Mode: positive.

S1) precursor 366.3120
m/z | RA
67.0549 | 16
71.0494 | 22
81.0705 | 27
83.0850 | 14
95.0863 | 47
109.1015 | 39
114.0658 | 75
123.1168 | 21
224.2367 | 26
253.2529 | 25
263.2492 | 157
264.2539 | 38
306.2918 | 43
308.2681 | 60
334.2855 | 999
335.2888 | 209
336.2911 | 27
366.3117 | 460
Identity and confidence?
C21H40N3O2+; most likely C21H39N3O2 as [M+H]+. No structure assigned. (p = 0.70). Retention 7.4 min.
Peak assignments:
  m/z 95.0863 C7H11+
  m/z 114.0658 C4H8N3O+
  m/z 263.2492 C17H31N2+
  m/z 334.2855 C20H36N3O+ (CH4O lost)
  m/z 366.3117 precursor

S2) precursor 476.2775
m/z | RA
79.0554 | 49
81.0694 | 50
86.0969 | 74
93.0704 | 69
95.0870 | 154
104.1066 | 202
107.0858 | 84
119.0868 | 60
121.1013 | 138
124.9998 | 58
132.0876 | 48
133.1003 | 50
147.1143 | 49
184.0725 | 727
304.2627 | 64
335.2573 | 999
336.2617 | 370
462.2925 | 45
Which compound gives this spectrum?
The ion is C23H43NO7P+. Retention 6.5 min.

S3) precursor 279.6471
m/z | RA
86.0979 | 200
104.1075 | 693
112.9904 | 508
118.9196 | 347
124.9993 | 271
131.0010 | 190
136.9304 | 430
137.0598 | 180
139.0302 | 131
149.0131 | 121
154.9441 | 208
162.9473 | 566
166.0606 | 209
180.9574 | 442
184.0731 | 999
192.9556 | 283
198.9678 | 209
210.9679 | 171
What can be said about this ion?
Unknown. Retention 6.9 min.

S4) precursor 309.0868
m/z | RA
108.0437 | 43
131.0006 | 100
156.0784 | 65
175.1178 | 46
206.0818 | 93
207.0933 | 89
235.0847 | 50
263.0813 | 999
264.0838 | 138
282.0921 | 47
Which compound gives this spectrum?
[M+H]+ of C17H12N2O4, probably Flazin, O=C(O)c1cc2c([nH]c3ccccc32)c(-c2ccc(CO)o2)n1. Class: Harmala alkaloids. (p = 0.79). Retention 4.9 min.
Structure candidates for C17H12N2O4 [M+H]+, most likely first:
  79% Flazin, O=C(O)c1cc2c([nH]c3ccccc32)c(-c2ccc(CO)o2)n1
  21% none of these
Peak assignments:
  m/z 108.0437 C6H6NO+
  m/z 263.0813 C16H11N2O2+ (CH2O2 lost)

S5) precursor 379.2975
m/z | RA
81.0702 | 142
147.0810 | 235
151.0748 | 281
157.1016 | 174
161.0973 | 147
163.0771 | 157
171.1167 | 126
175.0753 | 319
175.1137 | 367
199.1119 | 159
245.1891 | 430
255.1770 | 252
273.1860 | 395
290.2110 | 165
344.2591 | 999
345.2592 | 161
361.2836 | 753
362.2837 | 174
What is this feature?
Ion formula probably C22H39N2O3+. Retention 5.5 min.

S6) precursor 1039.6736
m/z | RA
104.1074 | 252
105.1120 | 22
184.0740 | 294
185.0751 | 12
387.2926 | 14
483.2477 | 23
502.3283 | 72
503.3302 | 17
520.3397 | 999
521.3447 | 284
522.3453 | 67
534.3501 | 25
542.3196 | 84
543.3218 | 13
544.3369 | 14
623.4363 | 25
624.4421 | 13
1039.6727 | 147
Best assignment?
Ion formula probably C52H101N2O14P2+. Much of the strong signal is not assigned to this ion. Retention 6.9 min.

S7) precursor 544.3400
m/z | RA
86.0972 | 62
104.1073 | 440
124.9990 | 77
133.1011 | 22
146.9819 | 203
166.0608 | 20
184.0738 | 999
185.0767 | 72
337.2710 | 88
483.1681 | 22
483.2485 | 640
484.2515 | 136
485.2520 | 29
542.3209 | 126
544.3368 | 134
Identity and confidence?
Likely the lipid LPC 20:4 (C28H50NO7P, [M+H]+). (p = 0.73). Retention 7.0 min.
Peak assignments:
  m/z 86.0972 C5H12N+
  m/z 104.1073 C5H14NO+
  m/z 184.0738 C5H15NO4P+
  m/z 544.3368 precursor

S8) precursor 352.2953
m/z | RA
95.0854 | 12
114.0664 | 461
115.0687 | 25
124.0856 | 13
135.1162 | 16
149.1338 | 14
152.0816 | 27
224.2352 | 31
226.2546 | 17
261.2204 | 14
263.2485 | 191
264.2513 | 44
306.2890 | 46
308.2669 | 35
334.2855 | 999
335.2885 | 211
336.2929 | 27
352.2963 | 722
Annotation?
C20H38N3O2+; most likely C20H37N3O2 as [M+H]+. No structure assigned. (p = 0.82). Retention 7.0 min.
Peak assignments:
  m/z 114.0664 C4H8N3O+
  m/z 263.2485 C17H31N2+ (C3H7NO2 lost)
  m/z 334.2855 C20H36N3O+ (H2O lost)
  m/z 352.2963 precursor

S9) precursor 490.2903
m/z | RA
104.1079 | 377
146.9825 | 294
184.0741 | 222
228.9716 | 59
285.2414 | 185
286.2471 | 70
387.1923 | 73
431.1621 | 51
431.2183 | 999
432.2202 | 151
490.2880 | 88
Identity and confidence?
A weak lead: LPC 14:0, C22H46NO7P, [M+Na]+. (p = 0.69). Retention 6.5 min.
Peak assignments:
  m/z 104.1079 C5H14NO+
  m/z 146.9825 C2H5NaO4P+
  m/z 387.1923 C17H33NaO6P+
  m/z 431.2183 C19H37NaO7P+ (C3H9N lost)
  m/z 490.2880 precursor

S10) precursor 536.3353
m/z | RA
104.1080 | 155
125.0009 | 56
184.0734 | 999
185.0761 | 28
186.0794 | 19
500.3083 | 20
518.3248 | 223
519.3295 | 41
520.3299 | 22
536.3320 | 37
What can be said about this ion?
C26H51NO8P+; most likely C26H50NO8P as [M+H]+. No structure assigned. Class: Glycerophospholipids. (p = 0.80). Retention 5.8 min.
Peak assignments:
  m/z 104.1080 C5H14NO+
  m/z 125.0009 C2H6O4P+
  m/z 184.0734 C5H15NO4P+
  m/z 518.3248 C26H49NO7P+ (H2O lost)
  m/z 536.3320 precursor

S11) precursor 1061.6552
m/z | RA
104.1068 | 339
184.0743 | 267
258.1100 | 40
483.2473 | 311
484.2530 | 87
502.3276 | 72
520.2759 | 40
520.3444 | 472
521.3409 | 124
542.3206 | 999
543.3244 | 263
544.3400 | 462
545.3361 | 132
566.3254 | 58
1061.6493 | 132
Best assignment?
Ion formula probably C52H100N2NaO14P2+. Much of the strong signal is not assigned to this ion. Retention 6.9 min.

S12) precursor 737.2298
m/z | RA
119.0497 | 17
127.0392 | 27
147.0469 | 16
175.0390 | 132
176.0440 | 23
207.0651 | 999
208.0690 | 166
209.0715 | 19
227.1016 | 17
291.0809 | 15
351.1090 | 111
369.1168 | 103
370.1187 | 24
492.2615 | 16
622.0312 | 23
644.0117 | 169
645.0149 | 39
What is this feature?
C34H41O18+; most likely C34H42O19 as [M+H-H2O]+. No structure assigned. Class: Cinnamic acids and derivatives. (p = 0.94). Retention 4.8 min.
Structure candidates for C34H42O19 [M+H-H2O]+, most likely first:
  6% 1,2-Disinapoylgentiobiose, COc1cc(C=CC(=O)OC2OC(COC3OC(CO)C(O)C(O)C3O)C(O)C(O)C2OC(=O)C=Cc2cc(OC)c(O)c(OC)c2)cc(OC)c1O
  6% 3',6-Disinapoylsucrose, COc1cc(C=CC(=O)OCC2OC(OC3(CO)OC(CO)C(O)C3OC(=O)C=Cc3cc(OC)c(O)c(OC)c3)C(O)C(O)C2O)cc(OC)c1O
  3% COc1cc(C=CC(=O)OCC2OC(CO)(OC3OC(CO)C(O)C(OC(=O)C=Cc4cc(OC)c(O)c(OC)c4)C3O)C(O)C2O)cc(OC)c1O
  85% none of these
Peak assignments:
  m/z 175.0390 C10H7O3+
  m/z 207.0651 C11H11O4+

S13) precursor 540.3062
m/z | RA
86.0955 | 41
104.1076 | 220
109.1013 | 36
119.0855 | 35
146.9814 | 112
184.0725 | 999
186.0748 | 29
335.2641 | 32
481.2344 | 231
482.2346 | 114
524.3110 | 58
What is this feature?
Ion formula probably C26H48NNaO7P+. (p = 0.63). Retention 6.6 min.
Peak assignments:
  m/z 104.1076 C5H14NO+
  m/z 146.9814 C2H5NaO4P+
  m/z 184.0725 C9H12O4+•
  m/z 481.2344 C23H39NaO7P+ (C3H9N lost)

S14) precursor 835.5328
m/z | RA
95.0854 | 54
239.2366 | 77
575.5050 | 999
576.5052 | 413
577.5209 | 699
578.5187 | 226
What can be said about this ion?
A weak lead: PI 34:2, C43H79O13P, [M+H]+. (p = 0.63). Retention 6.1 min.
Peak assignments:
  m/z 95.0854 C7H11+
  m/z 239.2366 C16H31O+
  m/z 575.5050 C37H67O4+
  m/z 577.5209 C37H69O4+

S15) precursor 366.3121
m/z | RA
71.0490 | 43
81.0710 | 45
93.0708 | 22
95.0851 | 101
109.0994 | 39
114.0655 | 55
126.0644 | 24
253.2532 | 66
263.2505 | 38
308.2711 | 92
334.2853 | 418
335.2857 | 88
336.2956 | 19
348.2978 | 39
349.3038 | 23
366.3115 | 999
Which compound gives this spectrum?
Ion formula probably C21H40N3O2+. (p = 0.77). Retention 7.4 min.
Peak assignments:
  m/z 71.0490 C4H7O+
  m/z 93.0708 C7H9+
  m/z 95.0851 C7H11+
  m/z 114.0655 C4H8N3O+
  m/z 253.2532 C17H33O+
  m/z 334.2853 C20H36N3O+ (CH4O lost)
  m/z 366.3115 precursor

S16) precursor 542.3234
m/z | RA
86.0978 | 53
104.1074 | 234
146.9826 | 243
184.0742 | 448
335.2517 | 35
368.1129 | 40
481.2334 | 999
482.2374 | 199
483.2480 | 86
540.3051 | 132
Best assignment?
The ion is C28H49NO7P+. Much of the strong signal is not assigned to this ion. Retention 6.6 min.

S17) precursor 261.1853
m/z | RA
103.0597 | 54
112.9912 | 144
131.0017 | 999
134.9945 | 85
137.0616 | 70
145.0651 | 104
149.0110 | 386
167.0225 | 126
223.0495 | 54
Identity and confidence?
The ion is C17H25O2+. A better scan would help confirm this. Much of the strong signal is not assigned to this ion. Retention 5.8 min.

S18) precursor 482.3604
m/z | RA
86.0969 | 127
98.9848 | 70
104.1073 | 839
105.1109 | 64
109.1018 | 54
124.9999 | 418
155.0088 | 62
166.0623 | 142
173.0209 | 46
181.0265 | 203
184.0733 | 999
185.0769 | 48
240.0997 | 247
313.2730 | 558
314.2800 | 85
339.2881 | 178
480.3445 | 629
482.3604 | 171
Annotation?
Likely the lipid LPC O-16:0 (C24H52NO6P, [M+H]+). (p = 0.74). Retention 7.3 min.
Peak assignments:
  m/z 86.0969 C5H12N+
  m/z 98.9848 H4O4P+
  m/z 104.1073 C5H14NO+
  m/z 109.1018 C8H13+
  m/z 124.9999 C2H6O4P+
  m/z 166.0623 C5H13NO3P+
  m/z 173.0209 C3H10O6P+
  m/z 181.0265 C5H10O5P+
  m/z 184.0733 C5H15NO4P+
  m/z 240.0997 C8H19NO5P+
  m/z 482.3604 precursor

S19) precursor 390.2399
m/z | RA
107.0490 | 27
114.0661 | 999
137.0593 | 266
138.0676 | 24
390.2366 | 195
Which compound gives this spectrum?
Ion formula probably C21H32N3O4+. Another ion of the same compound would help confirm this. (p = 0.73). Retention 5.1 min.
Peak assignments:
  m/z 114.0661 C4H8N3O+
  m/z 137.0593 C8H9O2+
  m/z 390.2366 precursor

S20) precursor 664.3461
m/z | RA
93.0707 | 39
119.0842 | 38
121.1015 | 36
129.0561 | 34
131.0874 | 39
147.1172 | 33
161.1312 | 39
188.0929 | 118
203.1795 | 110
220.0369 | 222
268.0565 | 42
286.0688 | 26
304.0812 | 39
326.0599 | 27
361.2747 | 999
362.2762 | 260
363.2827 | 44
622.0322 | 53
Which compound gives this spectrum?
C31H55NO12P+; most likely C31H54NO12P as [M+H]+. No structure assigned. (p = 0.87). Retention 6.7 min.
Structure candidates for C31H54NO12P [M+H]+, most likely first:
  15% CCCCCC=CCC=CCC=CCC=CCCCC(=O)OC(CO)COP(=O)(O)OCCNCC1(O)OCC(O)C(O)C1O (in silico)
  6% CCCCCC=CCC=CCC=CCC=CCCCC(=O)OCC(O)COP(=O)(O)OCCNCC1(O)OCC(O)C(O)C1O (in silico)
  79% none of these
Peak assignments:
  m/z 188.0929 C8H14NO4+
  m/z 203.1795 C15H23+
  m/z 220.0369 C7H11NO5P+
  m/z 361.2747 C23H37O3+

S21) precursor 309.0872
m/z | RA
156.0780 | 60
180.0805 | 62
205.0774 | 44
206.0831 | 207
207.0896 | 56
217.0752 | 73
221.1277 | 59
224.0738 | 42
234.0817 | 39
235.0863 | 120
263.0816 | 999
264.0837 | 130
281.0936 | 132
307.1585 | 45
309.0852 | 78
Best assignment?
[M+H]+ of C17H12N2O4, probably Flazin, O=C(O)c1cc2c([nH]c3ccccc32)c(-c2ccc(CO)o2)n1. Class: Harmala alkaloids. (p = 0.80). Retention 4.8 min.
Structure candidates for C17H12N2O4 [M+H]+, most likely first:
  80% Flazin, O=C(O)c1cc2c([nH]c3ccccc32)c(-c2ccc(CO)o2)n1
  20% none of these
Peak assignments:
  m/z 180.0805 C13H10N+
  m/z 235.0863 C15H11N2O+ (C2H2O3 lost)
  m/z 263.0816 C16H11N2O2+ (CH2O2 lost)
  m/z 309.0852 precursor

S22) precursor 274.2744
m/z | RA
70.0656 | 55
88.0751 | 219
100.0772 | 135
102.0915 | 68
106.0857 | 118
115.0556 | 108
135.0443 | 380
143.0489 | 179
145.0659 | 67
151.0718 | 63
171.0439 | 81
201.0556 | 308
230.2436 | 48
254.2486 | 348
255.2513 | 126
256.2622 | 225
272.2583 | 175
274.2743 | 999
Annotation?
The ion is C16H36NO2+. A better scan would help confirm this. Retention 6.1 min.

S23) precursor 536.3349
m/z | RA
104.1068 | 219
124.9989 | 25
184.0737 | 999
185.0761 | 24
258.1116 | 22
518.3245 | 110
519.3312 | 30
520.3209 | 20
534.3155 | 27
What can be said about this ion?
C26H51NO8P+; most likely C26H50NO8P as [M+H]+. No structure assigned. Class: Glycerophospholipids. (p = 0.78). Retention 5.9 min.
Peak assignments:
  m/z 104.1068 C5H14NO+
  m/z 184.0737 C5H15NO4P+
  m/z 518.3245 C26H49NO7P+ (H2O lost)

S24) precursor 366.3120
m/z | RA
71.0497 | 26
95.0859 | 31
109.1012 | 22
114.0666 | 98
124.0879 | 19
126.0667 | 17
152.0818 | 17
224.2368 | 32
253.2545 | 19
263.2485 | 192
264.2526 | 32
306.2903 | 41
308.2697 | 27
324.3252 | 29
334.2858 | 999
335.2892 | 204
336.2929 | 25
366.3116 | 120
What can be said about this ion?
C21H40N3O2+; most likely C21H39N3O2 as [M+H]+. No structure assigned. (p = 0.70). Retention 7.5 min.
Peak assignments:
  m/z 114.0666 C4H8N3O+
  m/z 263.2485 C17H31N2+
  m/z 306.2903 C19H36N3+ (C2H4O2 lost)
  m/z 334.2858 C20H36N3O+ (CH4O lost)
  m/z 366.3116 precursor

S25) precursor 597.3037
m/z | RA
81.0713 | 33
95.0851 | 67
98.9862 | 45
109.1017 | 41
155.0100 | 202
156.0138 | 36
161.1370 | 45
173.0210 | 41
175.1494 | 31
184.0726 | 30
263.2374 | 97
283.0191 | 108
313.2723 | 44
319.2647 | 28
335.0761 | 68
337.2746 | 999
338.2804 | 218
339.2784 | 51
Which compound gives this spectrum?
A weak lead: LPI 18:2, C27H49O12P, [M+H]+. (p = 0.65). Retention 6.7 min.
Peak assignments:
  m/z 95.0851 C7H11+
  m/z 109.1017 C8H13+
  m/z 155.0100 C3H8O5P+
  m/z 173.0210 C3H10O6P+
  m/z 263.2374 C18H31O+
  m/z 337.2746 C21H37O3+

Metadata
Source given for the study: food metagenome
Acquired on: maXis
Preparation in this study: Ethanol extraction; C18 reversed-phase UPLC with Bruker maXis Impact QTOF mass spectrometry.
Sample: method: C18 RP-UPLC, Bruker maXis Impact QTOF; extract: ethanol; material: food
Data set: ONR - Human Diet - QTOF
